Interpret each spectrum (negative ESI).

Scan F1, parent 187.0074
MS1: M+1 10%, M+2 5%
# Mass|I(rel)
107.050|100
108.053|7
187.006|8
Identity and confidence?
[M-H]- of C7H8O4S, probably p-Cresol sulfate, Cc1ccc(OS(=O)(=O)O)cc1. Class: Organic sulfuric acids and derivatives. Observed at 173 s. Collision energy 15.
Candidates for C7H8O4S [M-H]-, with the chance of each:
  p-Cresol sulfate, Cc1ccc(OS(=O)(=O)O)cc1 72%
  o-cresol sulfate, Cc1ccccc1OS(=O)(=O)O 5%
  none of these 23%
Fragment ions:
  107.050 C7H7O- (loss of SO3)
  187.006 C7H7O4S- (precursor)

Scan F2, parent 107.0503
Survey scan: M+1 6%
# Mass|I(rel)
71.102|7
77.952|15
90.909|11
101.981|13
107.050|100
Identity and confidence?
Tentative composition C7H7O-. Observed at 173 s. Collision energy 15.

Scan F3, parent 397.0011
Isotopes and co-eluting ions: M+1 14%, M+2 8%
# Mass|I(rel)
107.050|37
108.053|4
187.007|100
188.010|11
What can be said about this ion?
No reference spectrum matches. Candidate ion formulas, none certain: C11H13N2O10S2- (100% of fragment height); C13H10N4O7PS- (100% of fragment height). Observed at 174 s. Collision energy 15.

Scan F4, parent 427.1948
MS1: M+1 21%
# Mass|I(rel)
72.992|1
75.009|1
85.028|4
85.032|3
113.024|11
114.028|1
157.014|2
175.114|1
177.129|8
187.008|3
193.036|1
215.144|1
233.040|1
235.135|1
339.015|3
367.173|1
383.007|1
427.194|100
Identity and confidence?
Tentative composition C21H31O9-. This scan alone may not settle the call. Observed at 177 s. Collision energy 15.
Fragment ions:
  75.009 C2H3O3-
  113.024 C5H5O3-
  157.014 C6H5O5-
  175.114 C12H15O-
  177.129 C12H17O-
  193.036 C6H9O7-
  215.144 C15H19O-
  235.135 C14H19O3- (loss of C7H12O6)
  367.173 C19H27O7- (loss of C2H4O2)
  427.194 C21H31O9- (precursor)

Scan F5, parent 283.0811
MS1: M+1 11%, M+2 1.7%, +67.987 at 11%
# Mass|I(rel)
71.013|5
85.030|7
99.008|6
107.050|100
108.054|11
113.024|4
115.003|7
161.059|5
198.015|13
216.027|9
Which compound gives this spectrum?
[M-H]- of C13H16O7; probably P-cresol glucuronide, Cc1ccc(OC2OC(C(=O)O)C(O)C(O)C2O)cc1 or a near isomer. Observed at 180 s. Collision energy 15.
Candidates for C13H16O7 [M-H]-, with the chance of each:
  P-cresol glucuronide, Cc1ccc(OC2OC(C(=O)O)C(O)C(O)C2O)cc1 28%
  none of these 72%
Fragment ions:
  71.013 C3H3O2-
  85.030 C4H5O2- (loss of C9H10O5)
  99.008 C4H3O3- (loss of C9H12O4)
  107.050 C7H7O- (loss of C6H8O6)
  113.024 C5H5O3- (loss of C8H10O4)
  115.003 C4H3O4- (loss of C9H12O3)

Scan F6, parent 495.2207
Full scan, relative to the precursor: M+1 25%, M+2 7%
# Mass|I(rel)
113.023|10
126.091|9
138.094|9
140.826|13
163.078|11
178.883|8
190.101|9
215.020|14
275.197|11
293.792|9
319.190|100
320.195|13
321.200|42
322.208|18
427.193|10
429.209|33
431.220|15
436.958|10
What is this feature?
Tentative composition C25H35O10-. This scan alone may not settle the call. Observed at 183 s. Collision energy 15.

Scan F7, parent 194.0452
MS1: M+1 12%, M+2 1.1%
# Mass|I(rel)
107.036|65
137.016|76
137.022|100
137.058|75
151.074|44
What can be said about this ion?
Ion formula C9H8NO4-; adduct and structure open. This scan alone may not settle the call. Some main peaks are unassigned, so the spectrum may be mixed. Observed at 183 s. Collision energy 15.

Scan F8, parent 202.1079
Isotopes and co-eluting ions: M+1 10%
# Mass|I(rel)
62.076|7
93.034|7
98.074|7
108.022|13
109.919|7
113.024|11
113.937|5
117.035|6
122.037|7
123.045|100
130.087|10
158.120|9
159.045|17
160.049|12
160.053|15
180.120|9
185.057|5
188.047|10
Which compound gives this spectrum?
Tentative composition C9H16NO4-. Observed at 185 s. Collision energy 15.
Fragment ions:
  93.034 C6H5O- (loss of C3H11NO3)
  113.024 C5H5O3- (loss of C4H11NO)
  117.035 C8H5O- (loss of CH11NO3)
  123.045 C7H7O2- (loss of C2H9NO2)
  130.087 C6H12NO2- (loss of C3H4O2)
  158.120 C8H16NO2- (loss of CO2)

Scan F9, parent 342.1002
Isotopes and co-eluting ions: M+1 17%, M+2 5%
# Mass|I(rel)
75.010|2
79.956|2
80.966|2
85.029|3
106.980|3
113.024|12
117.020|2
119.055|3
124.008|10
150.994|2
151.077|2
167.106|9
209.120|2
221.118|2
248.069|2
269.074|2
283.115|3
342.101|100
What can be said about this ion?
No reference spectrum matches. Candidate ion formulas, none certain: C15H20NO6S- (80% of fragment height). Observed at 185 s. Collision energy 15.

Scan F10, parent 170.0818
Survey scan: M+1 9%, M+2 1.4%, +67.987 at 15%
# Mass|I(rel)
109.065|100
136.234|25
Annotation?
Tentative composition C8H12NO3-. This scan alone may not settle the call. Observed at 186 s. Collision energy 15.
Fragment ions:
  109.065 C7H9O- (loss of CH3NO2)

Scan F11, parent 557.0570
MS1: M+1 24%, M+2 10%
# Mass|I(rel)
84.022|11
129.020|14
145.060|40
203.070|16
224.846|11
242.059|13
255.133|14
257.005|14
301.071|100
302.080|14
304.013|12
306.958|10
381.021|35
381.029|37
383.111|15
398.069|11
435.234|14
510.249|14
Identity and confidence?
C22H21O15S-; most likely C22H22O15S as [M-H]-. No structure assigned. This scan alone may not settle the call. Observed at 187 s. Collision energy 15.
Fragment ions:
  129.020 C5H5O4-
  381.029 C16H13O9S- (loss of C6H8O6)
  383.111 C21H19O7- (loss of CH2O8S)

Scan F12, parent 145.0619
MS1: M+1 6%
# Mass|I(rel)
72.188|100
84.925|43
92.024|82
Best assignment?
Tentative composition C5H9N2O3-. This scan alone may not settle the call. Some main peaks are unassigned, so the spectrum may be mixed. Observed at 189 s. Collision energy 15.

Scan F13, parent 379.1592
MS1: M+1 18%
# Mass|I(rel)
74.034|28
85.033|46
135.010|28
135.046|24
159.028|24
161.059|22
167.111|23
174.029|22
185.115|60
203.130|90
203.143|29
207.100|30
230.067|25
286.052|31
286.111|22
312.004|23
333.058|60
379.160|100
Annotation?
Tentative composition C16H27O10-. This scan alone may not settle the call. Some main peaks are unassigned, so the spectrum may be mixed. Observed at 192 s. Collision energy 15.

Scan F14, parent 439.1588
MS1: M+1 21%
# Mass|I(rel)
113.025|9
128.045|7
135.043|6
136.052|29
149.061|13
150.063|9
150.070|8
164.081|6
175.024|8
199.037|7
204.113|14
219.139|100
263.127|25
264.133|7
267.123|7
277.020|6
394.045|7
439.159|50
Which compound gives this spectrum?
Tentative composition C21H27O10-. This scan alone may not settle the call. Observed at 193 s. Collision energy 15.
Fragment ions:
  113.025 C5H5O3-
  149.061 C9H9O2-
  175.024 C6H7O6-
  219.139 C14H19O2-
  263.127 C15H19O4- (loss of C6H8O6)
  267.123 C14H19O5- (loss of C7H8O5)
  277.020 C9H9O10- (loss of C12H18)
  439.159 C21H27O10- (precursor)

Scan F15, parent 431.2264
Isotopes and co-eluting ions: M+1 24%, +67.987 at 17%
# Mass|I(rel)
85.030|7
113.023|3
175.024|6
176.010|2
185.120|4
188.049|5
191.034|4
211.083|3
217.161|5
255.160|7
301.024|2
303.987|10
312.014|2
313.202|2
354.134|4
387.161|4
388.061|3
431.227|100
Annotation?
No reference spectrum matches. No formula scored well. Observed at 195 s. Collision energy 15.

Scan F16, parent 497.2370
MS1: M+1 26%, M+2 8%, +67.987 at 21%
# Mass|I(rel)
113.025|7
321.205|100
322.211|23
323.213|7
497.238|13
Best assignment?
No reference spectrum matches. No formula scored well. Neutral losses: C6H8O6 to 321.205. Observed at 196 s. Collision energy 15.

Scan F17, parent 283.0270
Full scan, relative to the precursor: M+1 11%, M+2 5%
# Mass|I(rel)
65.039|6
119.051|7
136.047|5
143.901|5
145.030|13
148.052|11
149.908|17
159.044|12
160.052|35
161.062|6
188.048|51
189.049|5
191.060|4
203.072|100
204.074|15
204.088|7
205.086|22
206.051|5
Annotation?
Tentative composition C12H11O6S-. This scan alone may not settle the call. Observed at 198 s. Collision energy 15.
Fragment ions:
  65.039 C5H5-
  119.051 C8H7O- (loss of C4H4O5S)
  145.030 C9H5O2- (loss of C3H6O4S)
  159.044 C10H7O2- (loss of C2H4O4S)
  161.062 C10H9O2- (loss of C2H2O4S)
  203.072 C12H11O3- (loss of SO3)

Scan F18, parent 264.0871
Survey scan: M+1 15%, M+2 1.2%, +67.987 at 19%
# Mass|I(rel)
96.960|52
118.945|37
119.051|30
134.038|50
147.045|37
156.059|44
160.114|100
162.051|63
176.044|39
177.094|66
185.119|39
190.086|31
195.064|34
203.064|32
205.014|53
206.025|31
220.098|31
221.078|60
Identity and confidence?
C13H14NO5-; most likely C13H15NO5 as [M-H]-. No structure assigned. This scan alone may not settle the call. Observed at 202 s. Collision energy 15.
Candidates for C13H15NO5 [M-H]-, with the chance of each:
  N-Phenylacetylglutamic acid, O=C(O)CCC(NC(=O)Cc1ccccc1)C(=O)O 14%
  none of these 86%
Fragment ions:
  119.051 C8H7O- (loss of C5H7NO4)
  147.045 C9H7O2- (loss of C4H7NO3)
  177.094 C11H13O2- (loss of C2HNO3)
  190.086 C11H12NO2- (loss of C2H2O3)
  220.098 C12H14NO3- (loss of CO2)

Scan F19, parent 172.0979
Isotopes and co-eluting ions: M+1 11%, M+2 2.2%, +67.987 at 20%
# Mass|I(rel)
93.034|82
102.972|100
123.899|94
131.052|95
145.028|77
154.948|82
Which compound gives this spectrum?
Tentative composition C8H14NO3-. Some main peaks are unassigned, so the spectrum may be mixed. Observed at 202 s. Collision energy 15.

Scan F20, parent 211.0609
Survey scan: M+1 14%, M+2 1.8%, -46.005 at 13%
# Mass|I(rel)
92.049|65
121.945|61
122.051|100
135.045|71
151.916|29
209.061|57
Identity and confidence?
Tentative composition C10H11O5-. Some main peaks are unassigned, so the spectrum may be mixed. Observed at 203 s. Collision energy 15.

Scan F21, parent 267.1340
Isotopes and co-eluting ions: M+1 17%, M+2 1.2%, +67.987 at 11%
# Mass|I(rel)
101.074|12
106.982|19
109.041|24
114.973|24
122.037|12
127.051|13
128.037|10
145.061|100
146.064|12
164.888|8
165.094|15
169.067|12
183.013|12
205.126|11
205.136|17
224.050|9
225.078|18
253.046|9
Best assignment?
Tentative composition C13H19N2O4-. This scan alone may not settle the call. Observed at 206 s. Collision energy 15.
Fragment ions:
  101.074 C4H9N2O- (loss of C9H10O3)
  109.041 C5H5N2O- (loss of C8H14O3)
  127.051 C5H7N2O2- (loss of C8H12O2)
  145.061 C5H9N2O3- (loss of C8H10O)
  165.094 C10H13O2- (loss of C3H6N2O2)
  169.067 C12H9O- (loss of CH10N2O3)
  205.136 C12H17N2O- (loss of CH2O3)

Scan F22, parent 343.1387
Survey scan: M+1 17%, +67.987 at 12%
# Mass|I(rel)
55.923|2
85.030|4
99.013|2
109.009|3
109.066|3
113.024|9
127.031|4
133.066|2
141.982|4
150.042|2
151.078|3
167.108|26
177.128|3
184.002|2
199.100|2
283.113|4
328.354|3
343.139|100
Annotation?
C16H23O8-; most likely C16H24O8 as [M-H]-. No structure assigned. Observed at 208 s. Collision energy 15.
Fragment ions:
  85.030 C4H5O2-
  109.066 C7H9O-
  113.024 C5H5O3-
  133.066 C9H9O-
  151.078 C9H11O2- (loss of C7H12O6)
  167.108 C10H15O2- (loss of C6H8O6)
  177.128 C12H17O- (loss of C4H6O7)
  343.139 C16H23O8- (precursor)

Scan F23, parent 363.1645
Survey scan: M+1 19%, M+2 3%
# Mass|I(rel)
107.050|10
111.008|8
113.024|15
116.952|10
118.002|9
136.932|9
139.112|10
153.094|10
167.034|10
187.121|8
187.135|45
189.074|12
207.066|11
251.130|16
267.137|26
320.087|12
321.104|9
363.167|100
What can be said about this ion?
Ion formula C16H27O9-; adduct and structure open. This scan alone may not settle the call. Observed at 210 s. Collision energy 15.

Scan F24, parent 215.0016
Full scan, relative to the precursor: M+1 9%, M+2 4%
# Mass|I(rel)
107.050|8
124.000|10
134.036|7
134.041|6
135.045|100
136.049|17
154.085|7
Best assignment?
C8H7O5S-; most likely C8H8O5S as [M-H]-. No structure assigned. This scan alone may not settle the call. Observed at 211 s. Collision energy 15.
Candidates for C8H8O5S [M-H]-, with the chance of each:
  (5-ethenyl-2-hydroxyphenyl)oxidanesulfonic acid, C=Cc1ccc(O)c(OS(=O)(=O)O)c1 19%
  (4-ethenyl-2-hydroxyphenyl) hydrogen sulfate, C=Cc1ccc(OS(=O)(=O)O)c(O)c1 (in silico) 4%
  none of these 77%
Fragment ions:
  107.050 C7H7O- (loss of CO4S)
  135.045 C8H7O2- (loss of SO3)

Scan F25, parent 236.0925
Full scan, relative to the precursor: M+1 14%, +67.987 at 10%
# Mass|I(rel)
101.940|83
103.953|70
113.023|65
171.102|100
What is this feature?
Ion formula C12H14NO4-; adduct and structure open. This scan alone may not settle the call. Some main peaks are unassigned, so the spectrum may be mixed. Observed at 212 s. Collision energy 15.

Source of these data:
Instrument: Waters SYNAPT G2-S
